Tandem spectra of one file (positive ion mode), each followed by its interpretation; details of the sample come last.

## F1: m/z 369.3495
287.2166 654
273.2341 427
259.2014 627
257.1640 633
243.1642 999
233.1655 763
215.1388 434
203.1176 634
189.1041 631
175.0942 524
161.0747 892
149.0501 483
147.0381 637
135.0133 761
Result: The ion is C27H45+. A better scan would help confirm this. Some main peaks are unassigned, so the spectrum may be mixed. Elutes at 28.7 min.

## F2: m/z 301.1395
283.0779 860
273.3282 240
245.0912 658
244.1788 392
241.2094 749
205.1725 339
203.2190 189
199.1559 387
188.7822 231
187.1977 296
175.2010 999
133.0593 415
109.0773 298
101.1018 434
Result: Tentative composition C16H22NaO4+. A better scan would help confirm this. Elutes at 29.1 min.

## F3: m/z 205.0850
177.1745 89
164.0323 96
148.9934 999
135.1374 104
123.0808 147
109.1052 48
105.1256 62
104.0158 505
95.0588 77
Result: The ion is C12H13O3+. A better scan would help confirm this. Some main peaks are unassigned, so the spectrum may be mixed. Elutes at 29.0 min.

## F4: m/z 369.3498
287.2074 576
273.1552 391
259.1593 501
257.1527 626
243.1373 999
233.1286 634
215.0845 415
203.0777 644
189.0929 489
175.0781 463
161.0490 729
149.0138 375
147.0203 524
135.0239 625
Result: The ion is C27H45+. A better scan would help confirm this. Some main peaks are unassigned, so the spectrum may be mixed. Elutes at 29.1 min.

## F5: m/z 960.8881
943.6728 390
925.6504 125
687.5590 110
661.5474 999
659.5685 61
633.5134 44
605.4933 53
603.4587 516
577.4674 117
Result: Tentative composition C61H118NO6+. A better scan would help confirm this. Some main peaks are unassigned, so the spectrum may be mixed. Elutes at 29.1 min.

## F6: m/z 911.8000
911.8001 999 precursor
655.5624 37 C41H76NaO4+
633.5801 39
629.5462 69
628.5347 10
627.5315 132 C39H72NaO4+
607.5654 85 C39H75O4+
606.5509 9
605.5491 140
599.5008 28 C37H68NaO4+
577.5190 29 C37H69O4+
265.2524 11 C18H33O+
109.1009 10 C8H13+
95.0851 12 C7H11+
Result: C57H108NaO6+; most likely C57H108O6 as [M+Na]+. No structure assigned. Class: Glycerolipids. Estimated probability 0.87. Elutes at 28.8 min.

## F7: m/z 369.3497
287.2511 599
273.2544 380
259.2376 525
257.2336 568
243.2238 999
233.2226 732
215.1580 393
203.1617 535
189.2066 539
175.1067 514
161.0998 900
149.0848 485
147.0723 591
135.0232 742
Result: Tentative composition C27H45+. A better scan would help confirm this. Some main peaks are unassigned, so the spectrum may be mixed. Elutes at 29.2 min.

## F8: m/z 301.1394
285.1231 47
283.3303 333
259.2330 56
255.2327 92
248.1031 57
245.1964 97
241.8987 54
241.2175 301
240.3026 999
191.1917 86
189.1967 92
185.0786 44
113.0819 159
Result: Tentative composition C16H22NaO4+. A better scan would help confirm this. Elutes at 29.2 min.

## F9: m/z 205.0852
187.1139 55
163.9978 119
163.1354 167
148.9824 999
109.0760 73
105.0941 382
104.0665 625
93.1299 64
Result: Tentative composition C12H13O3+. A better scan would help confirm this. Some main peaks are unassigned, so the spectrum may be mixed. Elutes at 29.2 min.

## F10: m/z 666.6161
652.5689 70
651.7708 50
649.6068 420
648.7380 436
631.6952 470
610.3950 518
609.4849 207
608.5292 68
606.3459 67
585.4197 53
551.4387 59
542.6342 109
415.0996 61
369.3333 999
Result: Tentative composition C45H80NO2+. A better scan would help confirm this. Some main peaks are unassigned, so the spectrum may be mixed. Elutes at 29.2 min.

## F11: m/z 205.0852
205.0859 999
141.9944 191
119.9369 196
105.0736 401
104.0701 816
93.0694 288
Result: The ion is C12H13O3+. A better scan would help confirm this. Elutes at 29.1 min.

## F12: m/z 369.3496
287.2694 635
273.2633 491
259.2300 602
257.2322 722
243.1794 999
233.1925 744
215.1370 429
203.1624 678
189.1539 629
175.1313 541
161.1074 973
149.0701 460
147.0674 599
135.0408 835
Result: Tentative composition C27H45+. A better scan would help confirm this. Some main peaks are unassigned, so the spectrum may be mixed. Elutes at 28.9 min.

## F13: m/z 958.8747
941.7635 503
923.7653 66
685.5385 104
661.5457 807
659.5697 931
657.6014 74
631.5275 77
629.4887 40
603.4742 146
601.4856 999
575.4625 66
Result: Tentative composition C61H116NO6+. Some main peaks are unassigned, so the spectrum may be mixed. Elutes at 28.8 min.

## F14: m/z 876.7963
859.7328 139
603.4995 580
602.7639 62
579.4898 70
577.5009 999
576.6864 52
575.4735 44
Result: Tentative composition C55H106NO6+. A better scan would help confirm this. Elutes at 29.1 min.

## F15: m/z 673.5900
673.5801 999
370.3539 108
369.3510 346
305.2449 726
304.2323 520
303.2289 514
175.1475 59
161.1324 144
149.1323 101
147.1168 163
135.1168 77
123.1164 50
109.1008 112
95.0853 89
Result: Fragments with one fitting formula: 161.1324 C12H17+, 149.1323 C11H17+, 147.1168 C11H15+, 135.1168 C10H15+, 123.1164 C9H15+, 109.1008 C8H13+, 95.0853 C7H11+. Elutes at 29.0 min.

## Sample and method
Organism or sample type: Homo sapiens
MS platform: LTQ Velos ETD
Sample: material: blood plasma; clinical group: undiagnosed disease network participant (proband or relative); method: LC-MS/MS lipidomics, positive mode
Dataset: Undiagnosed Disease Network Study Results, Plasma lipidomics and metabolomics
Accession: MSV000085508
